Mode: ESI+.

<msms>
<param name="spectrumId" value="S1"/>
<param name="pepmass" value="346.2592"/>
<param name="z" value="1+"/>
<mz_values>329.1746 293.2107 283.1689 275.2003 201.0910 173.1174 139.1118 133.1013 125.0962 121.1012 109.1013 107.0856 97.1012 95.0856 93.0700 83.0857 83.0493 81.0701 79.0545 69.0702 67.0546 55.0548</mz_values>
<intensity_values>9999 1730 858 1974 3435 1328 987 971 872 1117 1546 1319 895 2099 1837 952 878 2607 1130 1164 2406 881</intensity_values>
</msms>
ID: Likely formula C18H32O5 ([M+NH4]+, ion C18H36NO5+). A better scan would help confirm this. Estimated probability 0.90. tR 3.9 min.
Fragment ions: 293.2107 C18H29O3+ loss of 2 H2O + NH3 | 275.2003 C18H27O2+ loss of H9NO3 | 173.1174 C9H17O3+ | 139.1118 C9H15O+ | 133.1013 C10H13+ | 125.0962 C8H13O+ | 121.1012 C9H13+ | 109.1013 C8H13+ | 107.0856 C8H11+ | 97.1012 C7H13+ | 95.0856 C7H11+ | 93.0700 C7H9+ | 83.0857 C6H11+ | 83.0493 C5H7O+ | 81.0701 C6H9+ | 79.0545 C6H7+ | 69.0702 C5H9+ | 67.0546 C5H7+ | 55.0548 C4H7+

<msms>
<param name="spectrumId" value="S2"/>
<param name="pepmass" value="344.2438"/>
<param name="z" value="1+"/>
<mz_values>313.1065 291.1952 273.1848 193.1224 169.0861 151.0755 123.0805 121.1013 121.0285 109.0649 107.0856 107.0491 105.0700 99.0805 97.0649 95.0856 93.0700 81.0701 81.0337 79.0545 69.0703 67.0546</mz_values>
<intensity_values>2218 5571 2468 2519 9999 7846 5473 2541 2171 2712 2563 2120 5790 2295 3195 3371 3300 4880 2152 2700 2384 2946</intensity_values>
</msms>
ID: Likely formula C18H30O5 ([M+NH4]+, ion C18H34NO5+). A better scan would help confirm this. Estimated probability 0.71. tR 4.0 min.
Fragment ions: 291.1952 C18H27O3+ loss of 2 H2O + NH3 | 273.1848 C18H25O2+ loss of H9NO3 | 169.0861 C9H13O3+ | 151.0755 C9H11O2+ | 123.0805 C8H11O+ | 121.1013 C9H13+ | 121.0285 C7H5O2+ | 109.0649 C7H9O+ | 107.0856 C8H11+ | 107.0491 C7H7O+ | 105.0700 C8H9+ | 99.0805 C6H11O+ | 97.0649 C6H9O+ | 95.0856 C7H11+ | 93.0700 C7H9+ | 81.0701 C6H9+ | 81.0337 C5H5O+ | 79.0545 C6H7+ | 69.0703 C5H9+ | 67.0546 C5H7+

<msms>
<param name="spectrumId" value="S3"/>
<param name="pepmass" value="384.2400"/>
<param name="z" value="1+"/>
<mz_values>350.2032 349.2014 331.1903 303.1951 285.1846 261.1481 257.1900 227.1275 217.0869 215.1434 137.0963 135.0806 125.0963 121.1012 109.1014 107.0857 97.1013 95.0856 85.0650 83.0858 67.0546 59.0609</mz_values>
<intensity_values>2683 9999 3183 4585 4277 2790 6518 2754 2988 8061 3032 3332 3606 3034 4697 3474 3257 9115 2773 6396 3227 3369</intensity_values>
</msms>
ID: Tentative composition C20H34NO6+. A better scan would help confirm this. Estimated probability 0.63. tR 4.1 min.
Fragment ions: 349.2014 C20H29O5+ loss of H2O + NH3 | 331.1903 C20H27O4+ loss of 2 H2O + NH3 | 303.1951 C19H27O3+ loss of CH7NO3 | 285.1846 C19H25O2+ loss of CH9NO4 | 257.1900 C18H25O+ | 227.1275 C12H19O4+ | 137.0963 C9H13O+ | 135.0806 C9H11O+ | 125.0963 C8H13O+ | 121.1012 C9H13+ | 109.1014 C8H13+ | 107.0857 C8H11+ | 97.1013 C7H13+ | 95.0856 C7H11+ | 85.0650 C5H9O+ | 83.0858 C6H11+ | 67.0546 C5H7+

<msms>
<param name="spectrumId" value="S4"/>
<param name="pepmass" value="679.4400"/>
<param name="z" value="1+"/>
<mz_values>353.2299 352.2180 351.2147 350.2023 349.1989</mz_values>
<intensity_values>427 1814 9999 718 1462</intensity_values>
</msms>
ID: Candidate ion formulas, none certain: C36H64NaO10+ (score 0.20, explains 100%). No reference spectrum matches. tR 4.1 min.

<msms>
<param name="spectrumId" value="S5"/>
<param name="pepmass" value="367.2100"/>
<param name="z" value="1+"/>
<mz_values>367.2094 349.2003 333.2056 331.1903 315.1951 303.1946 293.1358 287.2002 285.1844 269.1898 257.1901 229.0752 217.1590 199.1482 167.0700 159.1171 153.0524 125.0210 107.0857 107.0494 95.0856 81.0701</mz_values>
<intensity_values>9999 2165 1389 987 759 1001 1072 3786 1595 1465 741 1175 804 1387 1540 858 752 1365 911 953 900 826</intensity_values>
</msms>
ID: Tentative composition C20H31O6+. Estimated probability 0.90. tR 4.1 min.
Fragment ions: 367.2094 precursor | 349.2003 C20H29O5+ loss of H2O | 331.1903 C20H27O4+ loss of 2 H2O | 303.1946 C19H27O3+ loss of CH2O2 + H2O | 287.2002 C19H27O2+ loss of CH4O4 | 285.1844 C19H25O2+ loss of CH6O4 | 269.1898 C19H25O+ loss of CH6O5 | 257.1901 C18H25O+ | 217.1590 C15H21O+ | 199.1482 C15H19+ | 167.0700 C9H11O3+ | 159.1171 C12H15+ | 107.0857 C8H11+ | 107.0494 C7H7O+ | 95.0856 C7H11+ | 81.0701 C6H9+

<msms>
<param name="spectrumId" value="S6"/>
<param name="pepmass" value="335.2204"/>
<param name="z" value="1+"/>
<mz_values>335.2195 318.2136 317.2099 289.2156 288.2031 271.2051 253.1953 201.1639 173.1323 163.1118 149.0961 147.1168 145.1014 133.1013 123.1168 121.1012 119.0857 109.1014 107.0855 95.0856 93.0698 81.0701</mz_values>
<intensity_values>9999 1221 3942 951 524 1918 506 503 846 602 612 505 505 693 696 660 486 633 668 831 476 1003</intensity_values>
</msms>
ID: Likely formula C20H30O4 ([M+H]+, ion C20H31O4+). Estimated probability 0.84. tR 4.2 min.
Fragment ions: 335.2195 precursor | 317.2099 C20H29O3+ loss of H2O | 289.2156 C19H29O2+ loss of CH2O2 | 271.2051 C19H27O+ loss of CH2O2 + H2O | 253.1953 C19H25+ loss of CH6O4 | 201.1639 C15H21+ | 173.1323 C13H17+ | 163.1118 C11H15O+ | 149.0961 C10H13O+ | 147.1168 C11H15+ | 145.1014 C11H13+ | 133.1013 C10H13+ | 123.1168 C9H15+ | 121.1012 C9H13+ | 119.0857 C9H11+ | 109.1014 C8H13+ | 107.0855 C8H11+ | 95.0856 C7H11+ | 93.0698 C7H9+ | 81.0701 C6H9+
Candidates for C20H30O4 [M+H]+, with the chance of each: 0.16 C=CC1(C)CC(O)C2(CCC3C(C)(C(=O)O)CCCC3(C)C2=O)C1 | 0.09 CC1(C(=O)O)CCCC2(C)C3CCC4CC3(CCC12)CC4C(=O)O | 0.09 Agathic acid, C=C1CCC2C(C)(C(=O)O)CCCC2(C)C1CCC(C)=CC(=O)O | 0.04 9,13-Epidioxy-8(14)-abieten-18-oic acid, CC(C)C12C=C3CCC4C(C)(C(=O)O)CCCC4(C)C3(CC1)OO2 | 0.03 CC1(O)C(=O)C23CCC4C(C)(C(=O)O)CCCC4(C)C2CCC1C3 | 0.59 other

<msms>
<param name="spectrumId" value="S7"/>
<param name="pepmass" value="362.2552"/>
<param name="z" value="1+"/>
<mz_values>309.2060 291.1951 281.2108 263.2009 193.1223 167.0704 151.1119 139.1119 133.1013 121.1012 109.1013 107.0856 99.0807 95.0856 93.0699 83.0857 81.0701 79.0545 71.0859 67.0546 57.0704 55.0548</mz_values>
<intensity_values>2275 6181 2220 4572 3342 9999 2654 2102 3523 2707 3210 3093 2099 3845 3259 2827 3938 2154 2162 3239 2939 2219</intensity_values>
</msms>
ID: Likely formula C18H32O6 ([M+NH4]+, ion C18H36NO6+). A better scan would help confirm this. Estimated probability 0.83. tR 4.2 min.
Fragment ions: 309.2060 C18H29O4+ loss of 2 H2O + NH3 | 291.1951 C18H27O3+ loss of H9NO3 | 281.2108 C17H29O3+ loss of CH7NO3 | 263.2009 C17H27O2+ loss of CH9NO4 | 193.1223 C12H17O2+ | 167.0704 C9H11O3+ | 151.1119 C10H15O+ | 139.1119 C9H15O+ | 133.1013 C10H13+ | 121.1012 C9H13+ | 109.1013 C8H13+ | 107.0856 C8H11+ | 99.0807 C6H11O+ | 95.0856 C7H11+ | 93.0699 C7H9+ | 83.0857 C6H11+ | 81.0701 C6H9+ | 79.0545 C6H7+ | 71.0859 C5H11+ | 67.0546 C5H7+ | 57.0704 C4H9+ | 55.0548 C4H7+

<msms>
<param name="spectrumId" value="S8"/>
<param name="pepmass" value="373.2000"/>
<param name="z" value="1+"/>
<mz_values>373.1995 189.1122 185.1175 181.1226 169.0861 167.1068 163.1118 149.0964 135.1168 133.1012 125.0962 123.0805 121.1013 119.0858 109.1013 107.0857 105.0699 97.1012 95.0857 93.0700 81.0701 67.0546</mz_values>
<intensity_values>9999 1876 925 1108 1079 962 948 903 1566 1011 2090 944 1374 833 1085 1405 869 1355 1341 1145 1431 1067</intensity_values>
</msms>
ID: Tentative composition C22H29O5+. Estimated probability 0.83. tR 4.3 min.
Fragment ions: 373.1995 precursor | 189.1122 C9H17O4+ | 185.1175 C10H17O3+ | 181.1226 C11H17O2+ | 169.0861 C9H13O3+ | 167.1068 C10H15O2+ | 163.1118 C11H15O+ | 149.0964 C10H13O+ | 135.1168 C10H15+ | 133.1012 C10H13+ | 125.0962 C8H13O+ | 123.0805 C8H11O+ | 121.1013 C9H13+ | 119.0858 C9H11+ | 109.1013 C8H13+ | 107.0857 C8H11+ | 105.0699 C8H9+ | 97.1012 C7H13+ | 95.0857 C7H11+ | 93.0700 C7H9+ | 81.0701 C6H9+ | 67.0546 C5H7+

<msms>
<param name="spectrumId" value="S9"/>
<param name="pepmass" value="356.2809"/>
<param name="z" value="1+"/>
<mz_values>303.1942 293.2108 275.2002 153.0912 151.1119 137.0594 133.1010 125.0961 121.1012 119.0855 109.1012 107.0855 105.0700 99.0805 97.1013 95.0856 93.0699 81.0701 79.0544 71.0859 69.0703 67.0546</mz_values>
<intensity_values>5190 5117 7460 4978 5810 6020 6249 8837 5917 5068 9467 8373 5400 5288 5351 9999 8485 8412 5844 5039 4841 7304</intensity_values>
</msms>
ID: Tentative composition C20H38NO4+. A better scan would help confirm this. Estimated probability 0.72. tR 4.3 min.
Fragment ions: 293.2108 C18H29O3+ loss of C2H9NO | 275.2002 C18H27O2+ loss of C2H11NO2 | 153.0912 C9H13O2+ | 151.1119 C10H15O+ | 137.0594 C8H9O2+ | 133.1010 C10H13+ | 125.0961 C8H13O+ | 121.1012 C9H13+ | 119.0855 C9H11+ | 109.1012 C8H13+ | 107.0855 C8H11+ | 105.0700 C8H9+ | 99.0805 C6H11O+ | 97.1013 C7H13+ | 95.0856 C7H11+ | 93.0699 C7H9+ | 81.0701 C6H9+ | 79.0544 C6H7+ | 71.0859 C5H11+ | 69.0703 C5H9+ | 67.0546 C5H7+

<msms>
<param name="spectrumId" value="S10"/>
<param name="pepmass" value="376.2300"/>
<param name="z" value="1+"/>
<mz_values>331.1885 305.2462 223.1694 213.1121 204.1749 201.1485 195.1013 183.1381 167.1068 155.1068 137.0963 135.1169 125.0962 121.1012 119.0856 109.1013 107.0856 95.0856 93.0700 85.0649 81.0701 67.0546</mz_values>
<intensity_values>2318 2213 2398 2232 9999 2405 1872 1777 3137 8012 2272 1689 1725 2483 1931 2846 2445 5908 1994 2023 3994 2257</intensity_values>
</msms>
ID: Low-mass fragments fit 135.1169 C10H15+, 121.1012 C9H13+, 119.0856 C9H11+, 109.1013 C8H13+, 107.0856 C8H11+, 95.0856 C7H11+, 93.0700 C7H9+, 81.0701 C6H9+, 67.0546 C5H7+. No confident formula. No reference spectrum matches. tR 4.3 min.

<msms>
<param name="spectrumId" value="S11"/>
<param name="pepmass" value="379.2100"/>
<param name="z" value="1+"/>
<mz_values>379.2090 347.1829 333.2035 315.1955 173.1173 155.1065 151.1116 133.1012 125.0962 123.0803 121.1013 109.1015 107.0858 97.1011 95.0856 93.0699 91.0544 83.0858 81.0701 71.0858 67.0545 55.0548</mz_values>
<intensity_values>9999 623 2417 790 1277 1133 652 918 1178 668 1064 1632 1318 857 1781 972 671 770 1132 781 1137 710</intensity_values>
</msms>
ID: Tentative composition C21H31O6+. Estimated probability 0.79. tR 4.3 min.
Fragment ions: 379.2090 precursor | 315.1955 C20H27O3+ loss of CH2O2 + H2O | 173.1173 C9H17O3+ | 155.1065 C9H15O2+ | 151.1116 C10H15O+ | 133.1012 C10H13+ | 125.0962 C8H13O+ | 123.0803 C8H11O+ | 121.1013 C9H13+ | 109.1015 C8H13+ | 107.0858 C8H11+ | 97.1011 C7H13+ | 95.0856 C7H11+ | 93.0699 C7H9+ | 91.0544 C7H7+ | 83.0858 C6H11+ | 81.0701 C6H9+ | 71.0858 C5H11+ | 67.0545 C5H7+ | 55.0548 C4H7+

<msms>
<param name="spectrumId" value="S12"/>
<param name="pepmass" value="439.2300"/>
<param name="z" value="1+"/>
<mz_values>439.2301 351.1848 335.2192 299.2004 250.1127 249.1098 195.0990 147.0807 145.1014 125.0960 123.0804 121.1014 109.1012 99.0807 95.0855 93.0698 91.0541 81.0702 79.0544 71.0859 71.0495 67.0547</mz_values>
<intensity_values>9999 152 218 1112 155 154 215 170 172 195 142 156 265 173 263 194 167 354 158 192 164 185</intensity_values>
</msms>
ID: Likely formula C21H36O8 ([M+Na]+, ion C21H36NaO8+). A better scan would help confirm this. Estimated probability 0.85. tR 4.4 min.
Fragment ions: 439.2301 precursor | 335.2192 C18H32NaO4+ | 249.1098 C12H18NaO4+ | 195.0990 C9H16NaO3+ | 147.0807 C10H11O+ | 145.1014 C11H13+ | 125.0960 C8H13O+ | 123.0804 C8H11O+ | 121.1014 C9H13+ | 109.1012 C8H13+ | 99.0807 C6H11O+ | 95.0855 C7H11+ | 93.0698 C7H9+ | 91.0541 C7H7+ | 81.0702 C6H9+ | 79.0544 C6H7+ | 71.0859 C5H11+ | 71.0495 C4H7O+ | 67.0547 C5H7+

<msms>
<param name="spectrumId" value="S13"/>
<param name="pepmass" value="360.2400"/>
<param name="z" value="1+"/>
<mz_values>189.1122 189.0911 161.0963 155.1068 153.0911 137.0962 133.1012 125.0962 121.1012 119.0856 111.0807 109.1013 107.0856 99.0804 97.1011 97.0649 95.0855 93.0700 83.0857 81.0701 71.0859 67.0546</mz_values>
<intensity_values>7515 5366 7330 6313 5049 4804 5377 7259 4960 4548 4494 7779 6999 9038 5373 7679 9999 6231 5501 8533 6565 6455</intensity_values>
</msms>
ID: Likely formula C18H30O6 ([M+NH4]+, ion C18H34NO6+). Estimated probability 0.88. tR 4.5 min.
Fragment ions: 189.1122 C9H17O4+ | 189.0911 C12H13O2+ | 161.0963 C11H13O+ | 155.1068 C9H15O2+ | 153.0911 C9H13O2+ | 137.0962 C9H13O+ | 133.1012 C10H13+ | 125.0962 C8H13O+ | 121.1012 C9H13+ | 119.0856 C9H11+ | 111.0807 C7H11O+ | 109.1013 C8H13+ | 107.0856 C8H11+ | 99.0804 C6H11O+ | 97.1011 C7H13+ | 97.0649 C6H9O+ | 95.0855 C7H11+ | 93.0700 C7H9+ | 83.0857 C6H11+ | 81.0701 C6H9+ | 71.0859 C5H11+ | 67.0546 C5H7+

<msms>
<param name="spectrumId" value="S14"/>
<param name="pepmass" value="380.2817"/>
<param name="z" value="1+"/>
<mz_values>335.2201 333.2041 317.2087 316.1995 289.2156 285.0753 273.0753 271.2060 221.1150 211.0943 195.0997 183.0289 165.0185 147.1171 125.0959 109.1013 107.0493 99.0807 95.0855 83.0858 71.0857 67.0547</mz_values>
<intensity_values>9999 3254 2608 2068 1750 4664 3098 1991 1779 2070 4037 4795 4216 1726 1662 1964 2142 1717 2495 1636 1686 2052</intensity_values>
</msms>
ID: Likely formula C22H34O4 ([M+NH4]+, ion C22H38NO4+). A better scan would help confirm this. Estimated probability 0.74. tR 4.5 min.
Fragment ions: 335.2201 C20H31O4+ loss of C2H7N | 289.2156 C19H29O2+ loss of C3H9NO2 | 271.2060 C19H27O+ | 165.0185 C8H5O4+ | 147.1171 C11H15+ | 125.0959 C8H13O+ | 109.1013 C8H13+ | 107.0493 C7H7O+ | 99.0807 C6H11O+ | 95.0855 C7H11+ | 83.0858 C6H11+ | 71.0857 C5H11+ | 67.0547 C5H7+

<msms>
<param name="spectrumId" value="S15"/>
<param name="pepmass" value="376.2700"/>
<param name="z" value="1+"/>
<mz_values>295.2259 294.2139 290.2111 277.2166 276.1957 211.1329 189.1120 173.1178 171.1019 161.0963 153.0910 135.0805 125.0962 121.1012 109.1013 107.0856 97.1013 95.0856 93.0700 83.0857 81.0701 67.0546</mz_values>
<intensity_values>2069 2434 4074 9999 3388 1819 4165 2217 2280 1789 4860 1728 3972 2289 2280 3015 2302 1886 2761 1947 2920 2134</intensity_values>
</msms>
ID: Candidate ion formulas, none certain: C19H38NO6+ (score 0.56, explains 92%). Under C19H38NO6+: fragment formulas: 295.2259 C18H31O3+, 290.2111 C18H28NO2+, 277.2166 C18H29O2+, 276.1957 C17H26NO2+, 189.1120 C9H17O4+, 173.1178 C9H17O3+, 171.1019 C9H15O3+, 161.0963 C11H13O+, 153.0910 C9H13O2+, 135.0805 C9H11O+, 125.0962 C8H13O+, 121.1012 C9H13+, 109.1013 C8H13+, 107.0856 C8H11+, 97.1013 C7H13+, 95.0856 C7H11+, 93.0700 C7H9+, 83.0857 C6H11+, 81.0701 C6H9+, 67.0546 C5H7+. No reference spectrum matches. tR 4.5 min.

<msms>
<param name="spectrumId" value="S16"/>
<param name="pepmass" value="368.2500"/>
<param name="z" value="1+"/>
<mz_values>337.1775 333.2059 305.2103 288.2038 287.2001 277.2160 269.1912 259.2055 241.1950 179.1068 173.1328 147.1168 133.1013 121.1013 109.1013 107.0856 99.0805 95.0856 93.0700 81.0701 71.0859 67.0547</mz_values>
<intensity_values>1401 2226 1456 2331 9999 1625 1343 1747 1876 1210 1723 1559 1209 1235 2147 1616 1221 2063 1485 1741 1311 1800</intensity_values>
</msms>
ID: Low-mass fragments fit 147.1168 C11H15+, 133.1013 C10H13+, 121.1013 C9H13+, 109.1013 C8H13+, 107.0856 C8H11+, 95.0856 C7H11+, 93.0700 C7H9+, 81.0701 C6H9+, 71.0859 C5H11+, 67.0547 C5H7+. No confident formula. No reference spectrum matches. tR 4.6 min.

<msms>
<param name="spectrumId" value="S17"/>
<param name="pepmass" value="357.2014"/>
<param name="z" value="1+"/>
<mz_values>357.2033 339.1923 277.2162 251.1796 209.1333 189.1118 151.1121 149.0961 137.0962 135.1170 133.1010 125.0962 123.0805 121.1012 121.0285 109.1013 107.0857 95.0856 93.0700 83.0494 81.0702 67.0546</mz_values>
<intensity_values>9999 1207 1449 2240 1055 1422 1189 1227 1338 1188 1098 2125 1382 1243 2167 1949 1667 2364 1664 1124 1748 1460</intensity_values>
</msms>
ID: Tentative composition C20H30NaO4+. A better scan would help confirm this. Estimated probability 0.66. tR 4.7 min.
Fragment ions: 357.2033 precursor | 339.1923 C20H28NaO3+ loss of H2O | 277.2162 C18H29O2+ loss of C2HNaO2 | 251.1796 C19H23+ | 189.1118 C9H17O4+ | 151.1121 C10H15O+ | 149.0961 C10H13O+ | 137.0962 C9H13O+ | 135.1170 C10H15+ | 133.1010 C10H13+ | 125.0962 C8H13O+ | 123.0805 C8H11O+ | 121.1012 C9H13+ | 121.0285 C7H5O2+ | 109.1013 C8H13+ | 107.0857 C8H11+ | 95.0856 C7H11+ | 93.0700 C7H9+ | 83.0494 C5H7O+ | 81.0702 C6H9+ | 67.0546 C5H7+

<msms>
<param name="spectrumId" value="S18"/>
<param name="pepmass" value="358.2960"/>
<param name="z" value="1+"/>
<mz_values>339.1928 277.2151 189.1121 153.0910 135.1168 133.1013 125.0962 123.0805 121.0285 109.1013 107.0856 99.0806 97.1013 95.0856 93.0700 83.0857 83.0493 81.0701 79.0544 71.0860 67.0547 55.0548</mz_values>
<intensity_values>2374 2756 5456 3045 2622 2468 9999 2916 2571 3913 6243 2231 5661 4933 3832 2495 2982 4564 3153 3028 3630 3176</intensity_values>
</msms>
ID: Candidate ion formulas, none certain: C20H40NO4+ (score 0.74, explains 100%). Under C20H40NO4+: peaks explained: 277.2151 C18H29O2+, 189.1121 C9H17O4+, 153.0910 C9H13O2+, 135.1168 C10H15+, 133.1013 C10H13+, 125.0962 C8H13O+, 123.0805 C8H11O+, 121.0285 C7H5O2+, 109.1013 C8H13+, 107.0856 C8H11+, 99.0806 C6H11O+, 97.1013 C7H13+, 95.0856 C7H11+, 93.0700 C7H9+, 83.0857 C6H11+, 83.0493 C5H7O+, 81.0701 C6H9+, 79.0544 C6H7+, 71.0860 C5H11+, 67.0547 C5H7+, 55.0548 C4H7+. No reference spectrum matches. tR 4.7 min.

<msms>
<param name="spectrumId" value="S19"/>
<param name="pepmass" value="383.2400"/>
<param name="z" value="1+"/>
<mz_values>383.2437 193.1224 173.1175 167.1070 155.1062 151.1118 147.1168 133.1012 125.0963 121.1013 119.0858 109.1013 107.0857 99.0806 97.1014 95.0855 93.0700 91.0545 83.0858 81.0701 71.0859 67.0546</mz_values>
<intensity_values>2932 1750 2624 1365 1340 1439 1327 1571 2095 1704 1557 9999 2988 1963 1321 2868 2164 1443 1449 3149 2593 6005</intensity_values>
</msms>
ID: Candidate ion formulas, none certain: C21H35O6+ (score 0.76, explains 100%); C19H36NaO6+ (score 0.17, explains 100%). Under C21H35O6+: assigned ions: 193.1224 C12H17O2+, 173.1175 C9H17O3+, 167.1070 C10H15O2+, 155.1062 C9H15O2+, 151.1118 C10H15O+, 147.1168 C11H15+, 133.1012 C10H13+, 125.0963 C8H13O+, 121.1013 C9H13+, 119.0858 C9H11+, 109.1013 C8H13+, 107.0857 C8H11+, 99.0806 C6H11O+, 97.1014 C7H13+, 95.0855 C7H11+, 93.0700 C7H9+, 91.0545 C7H7+, 83.0858 C6H11+, 81.0701 C6H9+, 71.0859 C5H11+, 67.0546 C5H7+. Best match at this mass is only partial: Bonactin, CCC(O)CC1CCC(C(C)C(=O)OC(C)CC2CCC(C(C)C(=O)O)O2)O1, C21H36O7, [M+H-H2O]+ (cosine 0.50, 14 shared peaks). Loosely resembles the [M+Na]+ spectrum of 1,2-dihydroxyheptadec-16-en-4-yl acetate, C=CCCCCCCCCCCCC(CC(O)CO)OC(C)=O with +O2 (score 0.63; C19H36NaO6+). tR 4.7 min.

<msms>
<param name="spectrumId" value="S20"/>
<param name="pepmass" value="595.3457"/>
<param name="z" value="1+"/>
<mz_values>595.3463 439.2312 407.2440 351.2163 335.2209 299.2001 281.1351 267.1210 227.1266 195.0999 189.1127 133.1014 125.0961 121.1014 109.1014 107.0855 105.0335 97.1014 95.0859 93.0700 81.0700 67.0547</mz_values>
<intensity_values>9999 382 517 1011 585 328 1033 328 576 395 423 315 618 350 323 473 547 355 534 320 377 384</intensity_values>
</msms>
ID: Tentative composition C32H51O10+. A better scan would help confirm this. Estimated probability 0.71. tR 4.8 min.
Fragment ions: 595.3463 precursor | 439.2312 C23H35O8+ | 407.2440 C23H35O6+ | 351.2163 C20H31O5+ | 335.2209 C20H31O4+ | 299.2001 C20H27O2+ | 227.1266 C12H19O4+ | 189.1127 C9H17O4+ | 133.1014 C10H13+ | 125.0961 C8H13O+ | 121.1014 C9H13+ | 109.1014 C8H13+ | 107.0855 C8H11+ | 105.0335 C7H5O+ | 97.1014 C7H13+ | 95.0859 C7H11+ | 93.0700 C7H9+ | 81.0700 C6H9+ | 67.0547 C5H7+

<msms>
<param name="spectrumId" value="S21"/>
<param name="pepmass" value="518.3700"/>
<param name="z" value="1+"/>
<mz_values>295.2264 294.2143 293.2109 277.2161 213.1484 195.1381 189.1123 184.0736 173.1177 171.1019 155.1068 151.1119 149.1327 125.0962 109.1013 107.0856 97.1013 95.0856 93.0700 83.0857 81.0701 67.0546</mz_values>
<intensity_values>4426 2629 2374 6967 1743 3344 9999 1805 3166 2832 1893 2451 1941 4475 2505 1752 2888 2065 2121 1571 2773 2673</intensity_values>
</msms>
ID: Low-mass fragments fit 149.1327 C11H17+, 109.1013 C8H13+, 107.0856 C8H11+, 97.1013 C7H13+, 95.0856 C7H11+, 93.0700 C7H9+, 83.0857 C6H11+, 81.0701 C6H9+, 67.0546 C5H7+. Candidate ion formulas, none certain: C27H52NO8+ (score 0.30, explains 91%). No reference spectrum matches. tR 4.9 min.

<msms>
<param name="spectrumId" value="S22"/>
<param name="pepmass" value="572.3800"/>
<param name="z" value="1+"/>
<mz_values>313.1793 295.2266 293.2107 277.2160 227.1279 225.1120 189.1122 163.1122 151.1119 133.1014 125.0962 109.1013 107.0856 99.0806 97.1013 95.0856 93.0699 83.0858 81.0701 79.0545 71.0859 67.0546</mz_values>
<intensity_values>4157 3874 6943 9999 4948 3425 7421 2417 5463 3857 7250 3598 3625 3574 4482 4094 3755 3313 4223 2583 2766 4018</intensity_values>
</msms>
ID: Low-mass fragments fit 163.1122 C11H15O+, 133.1014 C10H13+, 109.1013 C8H13+, 107.0856 C8H11+, 97.1013 C7H13+, 95.0856 C7H11+, 93.0699 C7H9+, 83.0858 C6H11+, 81.0701 C6H9+, 79.0545 C6H7+, 71.0859 C5H11+, 67.0546 C5H7+. Candidate ion formulas, none certain: C30H54NO9+ (score 0.40, explains 100%). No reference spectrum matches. tR 4.9 min.

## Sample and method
Instrument: Q Exactive
Preparation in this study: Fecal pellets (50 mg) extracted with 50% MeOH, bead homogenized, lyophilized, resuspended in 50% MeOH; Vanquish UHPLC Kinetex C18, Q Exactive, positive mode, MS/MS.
Run type: medium control
Material: bedding
Study: ONR RatStudy
